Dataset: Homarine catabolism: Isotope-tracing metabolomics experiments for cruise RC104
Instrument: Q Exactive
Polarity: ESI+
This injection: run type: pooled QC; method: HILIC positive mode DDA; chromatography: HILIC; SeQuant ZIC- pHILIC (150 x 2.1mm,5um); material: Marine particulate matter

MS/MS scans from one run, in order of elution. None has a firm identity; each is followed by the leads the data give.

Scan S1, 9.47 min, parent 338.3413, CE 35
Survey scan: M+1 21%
(55.0550; 10) (C4H7+)
(57.0706; 17) (C4H9+)
(69.0706; 33) (C5H9+)
(71.0862; 15) (C5H11+)
(81.0704; 18) (C6H9+)
(83.0861; 31) (C6H11+)
(95.0860; 20) (C7H11+)
(97.1016; 27) (C7H13+)
(114.0916; 12) (C6H12NO+)
(121.1013; 11) (C9H13+)
(135.1169; 12) (C10H15+)
(303.3040; 14)
(321.3148; 30)
(338.3412; 100) (precursor)
-> Probably FA 22:1 amide, C22H43NO, as [M+H]+.

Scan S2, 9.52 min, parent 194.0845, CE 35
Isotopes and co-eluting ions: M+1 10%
(56.0502; 1)
(58.0659; 10) (C3H8N+ loss of C4H8O3S)
(59.0499; 2)
(70.0658; 2)
(71.0736; 7)
(72.0814; 61) (C4H10N+ loss of C3H6O3S)
(107.0493; 2)
(123.0111; 22) (C3H7O3S+ loss of C4H9N)
(135.0441; 39)
(141.0215; 4)
(147.0803; 5)
(149.0597; 2)
(194.0845; 100) (precursor)
-> Ion formula probably C7H16NO3S+.

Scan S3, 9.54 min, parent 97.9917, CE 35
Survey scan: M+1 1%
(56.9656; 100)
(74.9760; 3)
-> Likely inorganic or metal-containing ion.

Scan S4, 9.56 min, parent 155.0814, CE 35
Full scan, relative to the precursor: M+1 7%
(98.9846; 5)
(109.0763; 6) (C6H9N2+ loss of CH2O2)
(110.0842; 5)
(111.0920; 2) (C6H11N2+ loss of CO2)
(137.0708; 1) (C7H9N2O+ loss of H2O)
(155.0814; 100) (precursor)
-> C7H11N2O2+; most likely C7H10N2O2 as [M+H]+. No structure assigned.
Structure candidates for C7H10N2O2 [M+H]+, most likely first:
  2-(3,5-dimethylimidazol-4-yl)acetic acid, Cc1ncn(C)c1CC(=O)O, p=10%
  none of these, p=90%

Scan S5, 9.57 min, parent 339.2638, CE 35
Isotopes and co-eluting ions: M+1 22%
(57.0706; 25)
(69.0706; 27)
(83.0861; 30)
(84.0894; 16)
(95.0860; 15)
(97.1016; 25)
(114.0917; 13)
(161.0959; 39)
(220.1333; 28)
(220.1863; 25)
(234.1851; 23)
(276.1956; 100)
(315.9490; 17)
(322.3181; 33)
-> Fragments with one fitting formula: 114.0917 C6H12NO+, 97.1016 C7H13+, 95.0860 C7H11+, 83.0861 C6H11+.

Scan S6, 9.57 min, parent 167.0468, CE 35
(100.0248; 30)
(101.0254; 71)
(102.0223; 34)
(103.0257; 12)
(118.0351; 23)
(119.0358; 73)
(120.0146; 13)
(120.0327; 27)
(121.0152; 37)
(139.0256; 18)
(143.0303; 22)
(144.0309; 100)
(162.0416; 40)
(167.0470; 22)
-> Composition C7H12KO2+; not identified further. Another ion of the same compound would help confirm this. Some main peaks are unassigned, so the spectrum may be mixed. The spectrum may be mixed.

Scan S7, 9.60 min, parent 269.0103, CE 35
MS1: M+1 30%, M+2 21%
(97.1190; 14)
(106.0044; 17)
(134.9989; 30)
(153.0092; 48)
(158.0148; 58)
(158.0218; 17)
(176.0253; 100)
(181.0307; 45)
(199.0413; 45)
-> Likely metal adduct ion.

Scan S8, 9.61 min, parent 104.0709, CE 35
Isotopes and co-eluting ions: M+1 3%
(57.0343; 35) (C3H5O+ loss of CH5NO)
(58.0659; 33) (C3H8N+ loss of CH2O2)
(61.0114; 4)
(62.9299; 14)
(86.0606; 100) (C4H8NO+ loss of H2O)
(104.0710; 99) (precursor)
-> [M+H]+ of C4H9NO2, probably 3-aminoisobutanoic acid, CC(CN)C(=O)O.
Structure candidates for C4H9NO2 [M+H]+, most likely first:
  3-aminoisobutanoic acid, CC(CN)C(=O)O, p=80%
  none of these, p=20%

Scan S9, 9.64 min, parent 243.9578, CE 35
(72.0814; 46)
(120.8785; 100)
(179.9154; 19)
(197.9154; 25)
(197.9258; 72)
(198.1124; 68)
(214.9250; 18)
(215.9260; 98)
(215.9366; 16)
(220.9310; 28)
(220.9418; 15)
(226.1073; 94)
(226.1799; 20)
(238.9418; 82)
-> Likely inorganic or metal-containing ion.

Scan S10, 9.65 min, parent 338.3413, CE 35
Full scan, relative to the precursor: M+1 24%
(57.0706; 21) (C4H9+)
(69.0706; 34) (C5H9+)
(71.0862; 16) (C5H11+)
(81.0705; 18) (C6H9+)
(83.0861; 34) (C6H11+)
(95.0860; 19) (C7H11+)
(97.1016; 28) (C7H13+)
(109.1015; 13) (C8H13+)
(111.1171; 10) (C8H15+)
(121.1013; 11) (C9H13+)
(135.1169; 13) (C10H15+)
(303.3041; 14)
(321.3151; 26) (C22H41O+ loss of NH3)
(338.3414; 100) (precursor)
-> C22H44NO+; most likely C22H43NO as [M+H]+. No structure assigned. Class: Fatty Acyls.

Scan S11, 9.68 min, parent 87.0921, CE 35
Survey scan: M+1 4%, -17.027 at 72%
(53.0394; 3)
(58.0659; 4)
(70.0658; 100) (C4H8N+ loss of NH3)
(87.0922; 21) (precursor)
-> C4H11N2+; most likely C4H10N2 as [M+H]+. No structure assigned.

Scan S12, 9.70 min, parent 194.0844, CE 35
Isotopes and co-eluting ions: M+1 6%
(58.0659; 9) (C3H8N+ loss of C4H8O3S)
(59.0498; 2)
(70.0657; 2)
(71.0736; 6)
(72.0815; 69) (C4H10N+ loss of C3H6O3S)
(123.0112; 22) (C3H7O3S+ loss of C4H9N)
(135.0441; 35)
(141.0217; 5)
(147.0805; 2)
(148.0394; 2)
(171.0616; 2)
(194.0846; 100) (precursor)
-> Ion formula probably C7H16NO3S+.

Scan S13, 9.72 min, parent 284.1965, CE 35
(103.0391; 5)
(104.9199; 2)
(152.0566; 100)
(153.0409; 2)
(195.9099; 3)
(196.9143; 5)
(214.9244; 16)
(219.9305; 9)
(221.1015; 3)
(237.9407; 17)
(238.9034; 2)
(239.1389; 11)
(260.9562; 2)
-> Ion formula probably C14H26N3O3+. The call may need more than this one scan. The spectrum may be mixed.

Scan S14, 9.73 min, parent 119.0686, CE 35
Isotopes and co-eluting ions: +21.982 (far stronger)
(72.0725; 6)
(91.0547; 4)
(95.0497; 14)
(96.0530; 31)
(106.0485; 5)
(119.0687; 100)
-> Ion formula probably C8H8N+. What was isolated is the M+1 isotope of that ion.

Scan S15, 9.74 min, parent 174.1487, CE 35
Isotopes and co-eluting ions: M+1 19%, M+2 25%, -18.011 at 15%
(58.0658; 2) (C3H8N+ loss of C6H12O2)
(60.0815; 9) (C3H10N+ loss of C6H10O2)
(64.9595; 1)
(69.0706; 6) (C5H9+ loss of C4H11NO2)
(70.0657; 2) (C4H8N+ loss of C5H12O2)
(73.0654; 2) (C4H9O+ loss of C5H11NO)
(97.0651; 2) (C6H9O+ loss of C3H11NO)
(114.0552; 2)
(115.0756; 2) (C6H11O2+ loss of C3H9N)
(138.0547; 2)
(160.8599; 2)
(168.9424; 5)
(174.1488; 100) (precursor)
-> [M]+ of C9H20NO2; best candidate, uncertain: 5-carboxypentyl(trimethyl)azanium, C[N+](C)(C)CCCCCC(=O)O.
Structure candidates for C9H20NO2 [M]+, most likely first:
  5-carboxypentyl(trimethyl)azanium, C[N+](C)(C)CCCCCC(=O)O, p=66%
  none of these, p=34%

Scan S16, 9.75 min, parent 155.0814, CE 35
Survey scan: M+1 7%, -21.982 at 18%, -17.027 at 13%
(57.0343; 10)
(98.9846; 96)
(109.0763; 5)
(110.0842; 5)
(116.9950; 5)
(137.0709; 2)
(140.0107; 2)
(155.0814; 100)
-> Ion formula probably C7H11N2O2+. The call may need more than this one scan.

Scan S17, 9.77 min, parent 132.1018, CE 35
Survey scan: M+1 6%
(58.0659; 3) (C3H8N+ dimethyliminium)
(59.0737; 2)
(60.0815; 3) (C3H10N+ protonated trimethylamine)
(73.0291; 2) (C3H5O2+ loss of C3H9N)
(132.1019; 100) (precursor)
-> [M+H]+ of C6H13NO2; probably Beta-alanine betaine, C[N+](C)(C)CCC(=O)[O-] or a near isomer. Class: Organonitrogen compounds.
Structure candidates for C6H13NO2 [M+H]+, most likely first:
  Beta-alanine betaine, C[N+](C)(C)CCC(=O)[O-], p=76%
  none of these, p=24%

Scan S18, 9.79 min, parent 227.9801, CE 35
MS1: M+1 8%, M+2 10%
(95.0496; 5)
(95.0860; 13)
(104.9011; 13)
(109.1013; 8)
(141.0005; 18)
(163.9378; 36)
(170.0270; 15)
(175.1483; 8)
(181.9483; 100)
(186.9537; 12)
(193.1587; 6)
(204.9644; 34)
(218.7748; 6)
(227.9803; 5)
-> Unknown.

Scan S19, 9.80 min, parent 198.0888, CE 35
(60.0815; 12) (C3H10N+ loss of C3H7O4P)
(74.9316; 43)
(86.0970; 56) (C5H12N+ loss of CH5O4P)
(113.0001; 5) (CH6O4P+ loss of C5H11N)
(115.9579; 4)
(133.9679; 13)
(139.0155; 66) (C3H8O4P+ loss of C3H9N)
(150.9763; 3)
(151.9784; 33)
(156.9843; 4)
(169.9885; 4)
(174.9941; 6)
(184.0735; 5) (C5H15NO4P+ loss of CH2)
(198.0890; 100) (precursor)
-> Composition C6H17NO4P+; not identified further. The spectrum may be mixed.
Structure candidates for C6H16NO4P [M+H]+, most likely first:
  2-[hydroxy(methoxy)phosphoryl]oxyethyl-trimethylazanium, COP(=O)([O-])OCC[N+](C)(C)C, p=24%
  none of these, p=76%

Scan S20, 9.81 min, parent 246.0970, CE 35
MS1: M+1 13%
(122.0602; 4) (C7H8NO+ loss of C3H8O5)
(136.0754; 4) (C8H10NO+ loss of C2H6O5)
(146.0812; 4) (C6H12NO3+ loss of C4H4O3)
(152.0706; 15) (C8H10NO2+ loss of C2H6O4)
(154.0861; 5) (C8H12NO2+ loss of C2H4O4)
(164.0705; 4) (C9H10NO2+ loss of CH6O4)
(172.0602; 4) (C7H10NO4+ loss of C3H6O2)
(182.0811; 5) (C9H12NO3+ loss of CH2O2 + H2O)
(198.0759; 3) (C9H12NO4+ loss of CH4O2)
(200.0919; 21) (C9H14NO4+ loss of CH2O2)
(210.0762; 9) (C10H12NO4+ loss of 2 H2O)
(216.1824; 11)
(217.9234; 4)
(246.0971; 100) (precursor)
-> [M+H]+ of C10H15NO6; best candidate, uncertain: Mycosporine glycine, COC1=C(NCC(=O)O)CC(O)(CO)CC1=O. Class: Carboxylic acids and derivatives.
Structure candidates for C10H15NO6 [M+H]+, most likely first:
  Mycosporine glycine, COC1=C(NCC(=O)O)CC(O)(CO)CC1=O, p=51%
  none of these, p=49%

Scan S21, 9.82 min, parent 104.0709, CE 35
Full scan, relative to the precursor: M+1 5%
(52.8985; 4)
(57.0343; 28) (C3H5O+ loss of CH5NO)
(58.0659; 72) (C3H8N+ loss of CH2O2)
(72.0451; 5) (C3H6NO+ loss of CH4O)
(86.0606; 99) (C4H8NO+ loss of H2O)
(104.0710; 100) (precursor)
-> [M+H]+ of C4H9NO2, probably 3-aminoisobutanoic acid, CC(CN)C(=O)O.
Structure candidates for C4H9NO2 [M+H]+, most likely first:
  3-aminoisobutanoic acid, CC(CN)C(=O)O, p=79%
  none of these, p=21%

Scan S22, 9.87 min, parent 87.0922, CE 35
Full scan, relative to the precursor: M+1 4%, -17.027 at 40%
(53.0394; 4)
(58.0659; 3)
(70.0658; 100) (C4H8N+ loss of NH3)
(87.0922; 20) (precursor)
-> C4H11N2+; most likely C4H10N2 as [M+H]+. No structure assigned.
Structure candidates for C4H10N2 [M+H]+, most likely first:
  2-methylprop-1-ene-1,1-diamine, CC(C)=C(N)N, p=11%
  1-imino-2-methylpropan-2-amine, CC(C)(N)C=N, p=4%
  but-3-ene-1,1-diamine, C=CCC(N)N, p=4%
  2-(methylideneamino)propan-2-amine, C=NC(C)(C)N, p=4%
  pyrrolidin-3-amine, NC1CCNC1, p=3%
  none of these, p=74%

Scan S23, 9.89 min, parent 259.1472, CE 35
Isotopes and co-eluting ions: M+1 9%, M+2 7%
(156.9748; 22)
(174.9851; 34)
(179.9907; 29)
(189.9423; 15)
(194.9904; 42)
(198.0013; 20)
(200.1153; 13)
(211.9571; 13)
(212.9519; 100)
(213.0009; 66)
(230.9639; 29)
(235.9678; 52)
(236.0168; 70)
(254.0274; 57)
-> Unassigned.

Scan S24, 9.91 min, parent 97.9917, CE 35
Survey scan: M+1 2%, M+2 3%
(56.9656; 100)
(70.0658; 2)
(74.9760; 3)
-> Likely inorganic or metal-containing ion.

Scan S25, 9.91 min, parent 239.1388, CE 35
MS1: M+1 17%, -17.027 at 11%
(56.0502; 17) (C3H6N+ loss of C9H13NO3)
(148.1119; 9) (C10H14N+ loss of C2H5NO3)
(164.1068; 9) (C10H14NO+ loss of C2H5NO2)
(165.1386; 17) (C10H17N2+ loss of C2H2O3)
(166.1227; 9) (C10H16NO+ loss of C2H3NO2)
(176.1069; 15) (C11H14NO+ loss of CH5NO2)
(192.9895; 29)
(193.1335; 86) (C11H17N2O+ loss of CH2O2)
(211.0000; 29)
(212.1280; 14) (C11H18NO3+ loss of HCN)
(216.0053; 12)
(221.1285; 22) (C12H17N2O2+ loss of H2O)
(234.0160; 13)
(239.1388; 100) (precursor)
-> Ion formula probably C12H19N2O3+.

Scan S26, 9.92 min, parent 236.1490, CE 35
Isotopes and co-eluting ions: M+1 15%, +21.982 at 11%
(58.0659; 3) (C3H8N+ loss of C7H14O5)
(60.0816; 1) (C3H10N+ loss of C7H12O5)
(69.0342; 1) (C4H5O+ loss of C6H17NO4)
(75.0447; 2) (C3H7O2+ loss of C7H15NO3)
(87.0447; 2) (C4H7O2+ loss of C6H15NO3)
(100.1125; 4) (C6H14N+ loss of C4H8O5)
(114.0917; 7) (C6H12NO+ loss of C4H10O4)
(141.9143; 1)
(144.1020; 4) (C7H14NO2+ loss of C3H8O3)
(212.9743; 1)
(219.0477; 2)
(230.1635; 1)
(230.9845; 3)
(236.1491; 100) (precursor)
-> Ion formula probably C10H22NO5+.

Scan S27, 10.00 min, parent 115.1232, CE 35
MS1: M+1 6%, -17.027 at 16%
(55.0550; 10) (C4H7+ loss of C2H8N2)
(70.0658; 3)
(72.0815; 100) (C4H10N+ loss of C2H5N)
(98.0968; 6) (C6H12N+ loss of NH3)
(115.1232; 20) (precursor)
-> C6H15N2+; most likely C6H14N2 as [M+H]+. No structure assigned.
Structure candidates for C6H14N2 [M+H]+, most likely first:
  2,4,5-trimethylimidazolidine, CC1NC(C)C(C)N1, p=5%
  2-methyl-1,3-diazepane, CC1NCCCCN1, p=4%
  N'-ethenylbutane-1,4-diamine, C=CNCCCCN, p=4%
  2-(aziridin-1-yl)-2-methylpropan-1-amine, CC(C)(CN)N1CC1, p=3%
  none of these, p=84%

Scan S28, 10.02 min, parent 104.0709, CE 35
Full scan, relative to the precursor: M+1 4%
(54.0600; 4)
(57.0342; 28) (C3H5O+ loss of CH5NO)
(58.0659; 48) (C3H8N+ loss of CH2O2)
(72.0451; 5) (C3H6NO+ loss of CH4O)
(86.0361; 4)
(86.0606; 100) (C4H8NO+ loss of H2O)
(104.0710; 91) (precursor)
-> [M+H]+ of C4H9NO2, probably 3-aminoisobutanoic acid, CC(CN)C(=O)O.
Structure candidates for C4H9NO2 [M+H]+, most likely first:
  3-aminoisobutanoic acid, CC(CN)C(=O)O, p=80%
  none of these, p=20%

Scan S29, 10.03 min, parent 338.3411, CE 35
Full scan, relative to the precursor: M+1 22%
(57.0706; 19) (C4H9+)
(69.0706; 25) (C5H9+)
(71.0862; 13) (C5H11+)
(81.0705; 12) (C6H9+)
(83.0861; 27) (C6H11+)
(95.0860; 14) (C7H11+)
(97.1016; 24) (C7H13+)
(109.1015; 9) (C8H13+)
(111.1170; 11) (C8H15+)
(121.1013; 10) (C9H13+)
(135.1169; 9) (C10H15+)
(303.3042; 13)
(321.3148; 25)
(338.3413; 100) (precursor)
-> C22H44NO+; most likely C22H43NO as [M+H]+. No structure assigned. Class: Fatty Acyls.
